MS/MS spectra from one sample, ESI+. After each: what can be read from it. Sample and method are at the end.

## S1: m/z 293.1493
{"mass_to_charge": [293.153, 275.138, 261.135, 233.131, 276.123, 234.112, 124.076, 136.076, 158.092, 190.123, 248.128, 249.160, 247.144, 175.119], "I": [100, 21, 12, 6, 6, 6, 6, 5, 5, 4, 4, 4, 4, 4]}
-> Losses from the precursor: NH3 to 276.123, CO2 to 249.160, CH3NO to 248.128, CH2O2 to 247.144. Fragments with one fitting formula: 158.092 C6H12N3O2+, 136.076 C8H10NO+, 124.076 C7H10NO+. RT 2.9 min.

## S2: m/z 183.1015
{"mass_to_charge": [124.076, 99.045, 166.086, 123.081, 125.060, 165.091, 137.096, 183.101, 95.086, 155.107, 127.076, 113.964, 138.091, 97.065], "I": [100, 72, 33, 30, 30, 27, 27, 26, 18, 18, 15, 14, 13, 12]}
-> C10H15O3+; most likely C10H14O3 as [M+H]+. No structure assigned. RT 3.0 min.
Peak formulas, by exact mass: m/z 95.086 C7H11+ (C3H4O3 lost) | m/z 97.065 C6H9O+ (C4H6O2 lost) | m/z 99.045 C5H7O2+ (C5H8O lost) | m/z 123.081 C8H11O+ (C2H4O2 lost) | m/z 125.060 C7H9O2+ (C3H6O lost) | m/z 127.076 C7H11O2+ (C3H4O lost) | m/z 137.096 C9H13O+ (CH2O2 lost) | m/z 155.107 C9H15O2+ (CO lost) | m/z 165.091 C10H13O2+ (H2O lost) | m/z 183.101 C10H15O3+ precursor

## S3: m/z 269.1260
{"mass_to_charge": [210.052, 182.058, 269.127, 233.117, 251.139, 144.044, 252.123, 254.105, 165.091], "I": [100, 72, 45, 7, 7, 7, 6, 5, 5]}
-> Tentative composition C14H18N2NaO2+. RT 3.0 min.
Peak formulas, by exact mass: m/z 144.044 C9H6NO+ | m/z 165.091 C10H13O2+ | m/z 182.058 C10H9NNaO+ (C4H9NO lost) | m/z 210.052 C11H9NNaO2+ (C3H9N lost) | m/z 269.127 C14H18N2NaO2+ precursor

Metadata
Source given for the study: environmental samples
Acquired on: Q Exactive
Preparation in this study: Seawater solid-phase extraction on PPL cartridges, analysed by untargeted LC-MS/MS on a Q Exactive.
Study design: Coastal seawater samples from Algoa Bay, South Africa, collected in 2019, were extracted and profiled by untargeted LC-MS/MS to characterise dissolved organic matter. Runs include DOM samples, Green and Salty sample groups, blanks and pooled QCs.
Material: coastal sea water DOM
Extract: PPL solid-phase extraction
Dataset: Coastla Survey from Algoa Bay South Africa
